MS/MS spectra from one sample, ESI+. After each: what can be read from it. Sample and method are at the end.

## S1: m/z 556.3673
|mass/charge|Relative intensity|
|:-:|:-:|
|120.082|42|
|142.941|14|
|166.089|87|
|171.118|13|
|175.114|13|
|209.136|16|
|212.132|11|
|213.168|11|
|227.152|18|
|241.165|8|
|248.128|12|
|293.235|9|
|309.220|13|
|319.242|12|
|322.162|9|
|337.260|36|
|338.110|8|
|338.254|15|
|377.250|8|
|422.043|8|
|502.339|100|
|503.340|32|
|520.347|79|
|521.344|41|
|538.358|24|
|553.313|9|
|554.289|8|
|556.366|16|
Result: Tentative composition C33H50NO6+. Elutes at 4.9 min.

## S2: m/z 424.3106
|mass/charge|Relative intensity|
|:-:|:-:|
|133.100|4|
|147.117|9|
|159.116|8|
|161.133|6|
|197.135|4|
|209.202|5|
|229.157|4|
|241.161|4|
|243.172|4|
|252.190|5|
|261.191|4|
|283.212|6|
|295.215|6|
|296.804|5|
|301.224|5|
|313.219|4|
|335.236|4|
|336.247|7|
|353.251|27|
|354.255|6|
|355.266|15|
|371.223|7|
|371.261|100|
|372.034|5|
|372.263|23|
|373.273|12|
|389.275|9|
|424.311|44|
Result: Small ions: 161.133 C12H17+, 147.117 C11H15+. Formula: undetermined. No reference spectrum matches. Elutes at 4.5 min.

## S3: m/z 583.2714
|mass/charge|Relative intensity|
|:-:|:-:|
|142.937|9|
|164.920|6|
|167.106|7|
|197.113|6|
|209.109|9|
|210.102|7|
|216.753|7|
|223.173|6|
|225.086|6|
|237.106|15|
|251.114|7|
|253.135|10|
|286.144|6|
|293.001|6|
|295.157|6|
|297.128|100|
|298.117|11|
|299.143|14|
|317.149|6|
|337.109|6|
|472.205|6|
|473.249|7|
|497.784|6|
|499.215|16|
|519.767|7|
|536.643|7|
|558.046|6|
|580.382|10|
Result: Formula: undetermined. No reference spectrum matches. Elutes at 4.8 min.

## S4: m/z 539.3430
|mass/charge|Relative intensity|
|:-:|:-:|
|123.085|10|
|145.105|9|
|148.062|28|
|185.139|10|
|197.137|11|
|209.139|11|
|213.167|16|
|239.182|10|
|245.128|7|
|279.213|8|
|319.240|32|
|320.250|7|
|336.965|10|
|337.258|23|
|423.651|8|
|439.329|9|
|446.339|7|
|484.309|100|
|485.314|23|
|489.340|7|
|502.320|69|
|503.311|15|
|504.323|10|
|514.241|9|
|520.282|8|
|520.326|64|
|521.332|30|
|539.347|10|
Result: Mass differences fit H2O to 521.332. Formula: undetermined. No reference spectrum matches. Elutes at 4.1 min.

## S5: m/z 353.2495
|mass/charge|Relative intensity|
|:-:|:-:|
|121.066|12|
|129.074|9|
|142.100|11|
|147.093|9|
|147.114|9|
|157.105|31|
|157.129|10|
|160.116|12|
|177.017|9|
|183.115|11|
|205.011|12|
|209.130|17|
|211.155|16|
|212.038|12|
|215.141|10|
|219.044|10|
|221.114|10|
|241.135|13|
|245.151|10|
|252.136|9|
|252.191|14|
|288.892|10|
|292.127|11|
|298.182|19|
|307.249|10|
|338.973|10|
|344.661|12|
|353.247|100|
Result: Tentative composition C24H33O2+. A better scan would help confirm this. Much of the strong signal is not assigned to this ion. Elutes at 3.6 min.

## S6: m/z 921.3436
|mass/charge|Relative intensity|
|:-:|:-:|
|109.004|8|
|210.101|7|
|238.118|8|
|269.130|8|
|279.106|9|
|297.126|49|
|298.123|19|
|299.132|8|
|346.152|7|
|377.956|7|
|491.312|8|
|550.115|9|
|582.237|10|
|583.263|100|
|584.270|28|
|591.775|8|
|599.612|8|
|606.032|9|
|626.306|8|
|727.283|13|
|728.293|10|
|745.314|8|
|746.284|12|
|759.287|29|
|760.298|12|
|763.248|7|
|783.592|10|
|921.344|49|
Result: Tentative composition C42H58NaO21+. A better scan would help confirm this. Confidence 0.73. Elutes at 3.9 min.

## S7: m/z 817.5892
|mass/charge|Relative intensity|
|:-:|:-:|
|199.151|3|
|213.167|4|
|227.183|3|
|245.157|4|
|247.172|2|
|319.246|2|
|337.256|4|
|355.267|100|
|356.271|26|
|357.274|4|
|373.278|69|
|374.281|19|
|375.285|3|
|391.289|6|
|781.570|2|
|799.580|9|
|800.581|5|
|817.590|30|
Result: The ion is C48H81O10+. A better scan would help confirm this. Much of the strong signal is not assigned to this ion. Elutes at 4.5 min.

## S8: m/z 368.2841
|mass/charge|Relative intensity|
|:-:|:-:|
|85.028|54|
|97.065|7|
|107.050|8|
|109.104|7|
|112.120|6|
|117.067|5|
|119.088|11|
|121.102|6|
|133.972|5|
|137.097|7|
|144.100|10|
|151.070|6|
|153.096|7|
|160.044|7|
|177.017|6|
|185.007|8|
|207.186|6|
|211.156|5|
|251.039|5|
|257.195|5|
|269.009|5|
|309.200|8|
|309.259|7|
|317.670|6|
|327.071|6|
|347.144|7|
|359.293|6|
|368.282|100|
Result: Small ions: 121.102 C9H13+. Formula: undetermined. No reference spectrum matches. Elutes at 5.0 min.

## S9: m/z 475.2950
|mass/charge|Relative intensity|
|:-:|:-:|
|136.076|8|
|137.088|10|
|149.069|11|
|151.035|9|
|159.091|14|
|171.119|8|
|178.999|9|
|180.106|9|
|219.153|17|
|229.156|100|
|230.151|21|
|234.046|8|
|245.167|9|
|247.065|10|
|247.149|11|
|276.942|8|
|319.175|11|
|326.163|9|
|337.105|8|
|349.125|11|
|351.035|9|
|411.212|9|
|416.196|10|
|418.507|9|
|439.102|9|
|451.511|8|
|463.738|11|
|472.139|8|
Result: Tentative composition C25H39N4O5+. A better scan would help confirm this. Confidence 0.78. Elutes at 3.2 min.
Peak assignments: m/z 319.175 C16H23N4O3+; m/z 247.149 C19H19+; m/z 230.151 C10H20N3O3+; m/z 229.156 C11H21N2O3+; m/z 159.091 C10H11N2+; m/z 151.035 C3H7N2O5+; m/z 136.076 C8H10NO+

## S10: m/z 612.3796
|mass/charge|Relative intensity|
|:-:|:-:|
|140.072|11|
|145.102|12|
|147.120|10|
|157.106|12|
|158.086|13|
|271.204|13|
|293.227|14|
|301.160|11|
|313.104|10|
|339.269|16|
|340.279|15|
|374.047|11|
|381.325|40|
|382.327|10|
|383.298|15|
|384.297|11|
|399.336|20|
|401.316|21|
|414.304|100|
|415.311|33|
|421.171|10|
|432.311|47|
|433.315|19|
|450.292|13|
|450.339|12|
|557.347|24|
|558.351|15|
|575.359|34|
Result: Tentative composition C32H54NO10+. A better scan would help confirm this. Confidence 0.80. Elutes at 4.3 min.
Peak assignments: m/z 450.339 C30H44NO2+; m/z 432.311 C26H42NO4+; m/z 414.304 C26H40NO3+; m/z 383.298 C26H39O2+; m/z 339.269 C24H35O+; m/z 301.160 C22H21O+; m/z 293.227 C22H29+; m/z 271.204 C19H27O+; m/z 145.102 C11H13+; m/z 140.072 C7H10NO2+

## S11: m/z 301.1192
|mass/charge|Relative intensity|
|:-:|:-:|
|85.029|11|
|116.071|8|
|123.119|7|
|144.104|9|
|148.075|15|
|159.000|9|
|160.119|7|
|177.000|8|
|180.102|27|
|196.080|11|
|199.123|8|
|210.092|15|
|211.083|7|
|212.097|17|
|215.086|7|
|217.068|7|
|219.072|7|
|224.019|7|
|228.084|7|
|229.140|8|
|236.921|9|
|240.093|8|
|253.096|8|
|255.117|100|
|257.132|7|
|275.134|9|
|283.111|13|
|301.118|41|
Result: Tentative composition C16H17N2O4+. Elutes at 3.2 min.

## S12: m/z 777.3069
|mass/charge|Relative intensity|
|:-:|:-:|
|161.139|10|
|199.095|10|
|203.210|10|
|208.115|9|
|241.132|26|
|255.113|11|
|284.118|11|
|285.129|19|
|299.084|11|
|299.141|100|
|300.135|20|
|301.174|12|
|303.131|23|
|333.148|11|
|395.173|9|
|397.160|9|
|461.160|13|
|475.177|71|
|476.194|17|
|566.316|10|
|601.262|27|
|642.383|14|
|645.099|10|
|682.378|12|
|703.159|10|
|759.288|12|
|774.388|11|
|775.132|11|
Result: Small ions: 161.139 C6H17N4O+. Formula: undetermined. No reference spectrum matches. Elutes at 4.1 min.

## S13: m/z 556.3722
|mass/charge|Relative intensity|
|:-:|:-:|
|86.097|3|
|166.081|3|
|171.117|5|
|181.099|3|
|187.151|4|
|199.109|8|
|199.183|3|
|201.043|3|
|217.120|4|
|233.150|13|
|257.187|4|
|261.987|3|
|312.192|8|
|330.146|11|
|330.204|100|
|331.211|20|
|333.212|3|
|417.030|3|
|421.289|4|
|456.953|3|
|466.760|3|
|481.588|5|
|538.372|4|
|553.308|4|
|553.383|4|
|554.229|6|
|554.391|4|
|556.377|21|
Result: Tentative composition C27H50N5O7+. A better scan would help confirm this. Confidence 0.76. Elutes at 3.0 min.
Peak assignments: m/z 556.377 precursor; m/z 331.211 C17H31O6+; m/z 330.204 C15H28N3O5+; m/z 312.192 C15H26N3O4+; m/z 257.187 C13H25N2O3+; m/z 233.150 C10H21N2O4+; m/z 199.109 C9H15N2O3+; m/z 171.117 C13H15+

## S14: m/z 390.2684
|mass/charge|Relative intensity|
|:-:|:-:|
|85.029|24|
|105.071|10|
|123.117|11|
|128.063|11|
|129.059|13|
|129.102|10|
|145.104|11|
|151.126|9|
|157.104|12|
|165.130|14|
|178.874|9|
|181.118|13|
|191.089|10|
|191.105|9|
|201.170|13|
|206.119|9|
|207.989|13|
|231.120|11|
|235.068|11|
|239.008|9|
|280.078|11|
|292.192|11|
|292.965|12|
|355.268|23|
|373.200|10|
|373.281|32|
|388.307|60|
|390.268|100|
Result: Small ions: 123.117 C9H15+, 105.071 C8H9+, 85.029 C4H5O2+. Formula: undetermined. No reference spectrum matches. Elutes at 5.0 min.

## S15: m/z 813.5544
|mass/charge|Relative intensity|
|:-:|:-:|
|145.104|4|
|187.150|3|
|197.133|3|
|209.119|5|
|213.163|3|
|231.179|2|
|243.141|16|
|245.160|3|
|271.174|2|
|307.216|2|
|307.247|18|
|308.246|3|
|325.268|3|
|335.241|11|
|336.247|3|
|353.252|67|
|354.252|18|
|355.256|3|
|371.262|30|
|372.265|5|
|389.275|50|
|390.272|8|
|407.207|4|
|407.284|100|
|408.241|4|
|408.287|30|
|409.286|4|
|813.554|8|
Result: The ion is C48H77O10+. A better scan would help confirm this. Much of the strong signal is not assigned to this ion. Elutes at 4.3 min.

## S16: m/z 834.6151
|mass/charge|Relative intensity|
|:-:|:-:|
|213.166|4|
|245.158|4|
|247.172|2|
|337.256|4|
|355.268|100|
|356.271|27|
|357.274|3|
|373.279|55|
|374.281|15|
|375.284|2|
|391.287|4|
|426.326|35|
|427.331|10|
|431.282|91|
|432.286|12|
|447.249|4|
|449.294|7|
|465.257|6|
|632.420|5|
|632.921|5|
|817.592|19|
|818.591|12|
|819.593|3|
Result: The ion is C48H84NO10+. Likely class: Steroids and steroid derivatives. Confidence 0.97. Elutes at 4.6 min.
Peak assignments: m/z 632.420 C36H58NO8+; m/z 337.256 C17H37O6+

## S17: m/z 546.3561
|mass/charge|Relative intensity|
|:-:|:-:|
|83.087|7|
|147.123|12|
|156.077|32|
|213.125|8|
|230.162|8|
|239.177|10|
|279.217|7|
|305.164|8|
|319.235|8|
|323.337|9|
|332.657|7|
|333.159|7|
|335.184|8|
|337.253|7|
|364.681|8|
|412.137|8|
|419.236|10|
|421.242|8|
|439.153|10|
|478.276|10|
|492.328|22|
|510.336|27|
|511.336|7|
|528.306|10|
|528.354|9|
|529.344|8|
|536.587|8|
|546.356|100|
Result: The ion is C30H48N3O6+. A better scan would help confirm this. Elutes at 3.8 min.

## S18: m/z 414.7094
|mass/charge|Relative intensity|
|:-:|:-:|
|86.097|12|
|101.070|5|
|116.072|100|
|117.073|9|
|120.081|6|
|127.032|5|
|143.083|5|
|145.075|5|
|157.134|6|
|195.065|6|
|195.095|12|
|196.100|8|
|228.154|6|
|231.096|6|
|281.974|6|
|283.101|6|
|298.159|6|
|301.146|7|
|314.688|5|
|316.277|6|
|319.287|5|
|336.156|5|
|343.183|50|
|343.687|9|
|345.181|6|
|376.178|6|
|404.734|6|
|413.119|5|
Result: Small ions: 120.081 C8H10N+, 116.072 C5H10NO2+, 101.070 C4H9N2O+, 86.097 C5H12N+. Formula: undetermined. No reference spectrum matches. Elutes at 2.9 min.

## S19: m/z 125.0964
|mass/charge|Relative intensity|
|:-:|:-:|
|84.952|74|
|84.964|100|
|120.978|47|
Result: C8H13O+; most likely C8H12O as [M+H]+. No structure assigned. Elutes at 3.0 min.

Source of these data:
Species: Homo sapiens
Mass spectrometer: impact
Preparation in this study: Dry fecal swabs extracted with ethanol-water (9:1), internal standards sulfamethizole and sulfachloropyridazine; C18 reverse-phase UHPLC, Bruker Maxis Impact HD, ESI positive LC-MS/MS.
This injection: clinical group: healthy; material: feces; time: day 2; method: C18 reverse phase, ESI positive, Maxis Impact HD; extract: ethanol-water (9:1)
Data set: Malawi Legume Study
Keywords: Stool, metabolomics
